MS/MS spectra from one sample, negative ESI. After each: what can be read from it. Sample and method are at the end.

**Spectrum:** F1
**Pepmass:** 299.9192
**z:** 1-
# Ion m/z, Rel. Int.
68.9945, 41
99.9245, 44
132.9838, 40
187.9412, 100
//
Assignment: Reads as inorganic or metal-containing ion. It comes off at 165 s. Energy setting: 57.

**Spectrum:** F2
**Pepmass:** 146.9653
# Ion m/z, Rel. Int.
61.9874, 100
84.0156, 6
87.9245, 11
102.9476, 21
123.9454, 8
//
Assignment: Reads as inorganic or metal-containing ion. A better scan would help confirm this. The spectrum may be mixed. It comes off at 164 s. Energy setting: 57.

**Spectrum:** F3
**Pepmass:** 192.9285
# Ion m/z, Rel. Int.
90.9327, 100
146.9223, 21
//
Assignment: Reads as inorganic or metal-containing ion. A better scan would help confirm this. It comes off at 157 s. Energy setting: 57.

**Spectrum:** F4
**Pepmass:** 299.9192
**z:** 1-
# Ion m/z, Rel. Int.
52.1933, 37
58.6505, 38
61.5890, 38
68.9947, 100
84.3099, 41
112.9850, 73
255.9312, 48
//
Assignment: Reads as inorganic or metal-containing ion. It comes off at 161 s. Energy setting: 57.

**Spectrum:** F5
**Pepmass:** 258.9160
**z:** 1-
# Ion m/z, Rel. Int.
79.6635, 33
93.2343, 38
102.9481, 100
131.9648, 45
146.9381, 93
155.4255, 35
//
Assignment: Reads as inorganic or metal-containing ion. A better scan would help confirm this. It comes off at 161 s. Energy setting: 57.

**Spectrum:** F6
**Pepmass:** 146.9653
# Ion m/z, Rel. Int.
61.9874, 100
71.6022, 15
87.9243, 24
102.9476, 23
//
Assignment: Reads as inorganic or metal-containing ion. A better scan would help confirm this. The spectrum may be mixed. It comes off at 155 s. Energy setting: 57.

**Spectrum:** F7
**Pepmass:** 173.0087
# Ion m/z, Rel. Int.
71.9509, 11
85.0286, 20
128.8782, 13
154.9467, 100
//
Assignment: Reads as inorganic or metal-containing ion. It comes off at 157 s. Energy setting: 57.

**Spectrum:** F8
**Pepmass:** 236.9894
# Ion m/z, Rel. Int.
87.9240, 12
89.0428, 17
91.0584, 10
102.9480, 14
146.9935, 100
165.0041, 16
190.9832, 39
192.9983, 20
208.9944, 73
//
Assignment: Neutral losses: CO to 208.9944, CH2O2 to 190.9832. No formula scored well. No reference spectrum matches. It comes off at 159 s. Energy setting: 57.

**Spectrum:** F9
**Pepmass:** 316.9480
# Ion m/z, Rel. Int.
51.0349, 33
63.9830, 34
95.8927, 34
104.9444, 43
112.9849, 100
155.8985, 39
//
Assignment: Reads as inorganic or metal-containing ion. It comes off at 155 s. Energy setting: 57.

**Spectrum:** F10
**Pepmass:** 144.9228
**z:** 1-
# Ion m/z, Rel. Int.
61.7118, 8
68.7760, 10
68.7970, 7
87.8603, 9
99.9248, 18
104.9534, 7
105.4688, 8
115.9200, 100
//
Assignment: Reads as iron adduct ion (FeC2HO4-). It comes off at 162 s. Energy setting: 57.

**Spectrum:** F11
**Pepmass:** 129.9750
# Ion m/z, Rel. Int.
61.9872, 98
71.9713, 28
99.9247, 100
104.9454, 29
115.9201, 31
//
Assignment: Reads as inorganic or metal-containing ion. The spectrum may be mixed. It comes off at 161 s. Energy setting: 57.

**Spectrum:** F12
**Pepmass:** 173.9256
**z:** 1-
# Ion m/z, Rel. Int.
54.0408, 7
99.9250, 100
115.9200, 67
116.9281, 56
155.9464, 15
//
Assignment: Reads as metal adduct ion. It comes off at 153 s. Energy setting: 57.

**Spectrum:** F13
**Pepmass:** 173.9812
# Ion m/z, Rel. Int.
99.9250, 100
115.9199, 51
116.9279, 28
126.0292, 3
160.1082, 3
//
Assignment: Reads as inorganic or metal-containing ion. The spectrum may be mixed. It comes off at 160 s. Energy setting: 57.

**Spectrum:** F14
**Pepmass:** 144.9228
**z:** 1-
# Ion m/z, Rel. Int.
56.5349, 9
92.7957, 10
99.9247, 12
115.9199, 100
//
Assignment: Reads as inorganic or metal-containing ion. It comes off at 166 s. Energy setting: 57.

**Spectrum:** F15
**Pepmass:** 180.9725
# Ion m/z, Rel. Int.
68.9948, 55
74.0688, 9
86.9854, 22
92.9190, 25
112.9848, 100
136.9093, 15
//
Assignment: Reads as inorganic or metal-containing ion. It comes off at 155 s. Energy setting: 57.

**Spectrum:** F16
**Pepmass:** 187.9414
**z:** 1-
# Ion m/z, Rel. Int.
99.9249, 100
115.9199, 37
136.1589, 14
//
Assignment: Reads as inorganic or metal-containing ion. It comes off at 162 s. Energy setting: 57.

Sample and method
Instrument: Thermo Q Exactive HF hybrid Orbitrap
Study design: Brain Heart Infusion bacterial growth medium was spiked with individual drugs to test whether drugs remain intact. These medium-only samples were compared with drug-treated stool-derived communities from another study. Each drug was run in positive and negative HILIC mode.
Run type: blank
Study: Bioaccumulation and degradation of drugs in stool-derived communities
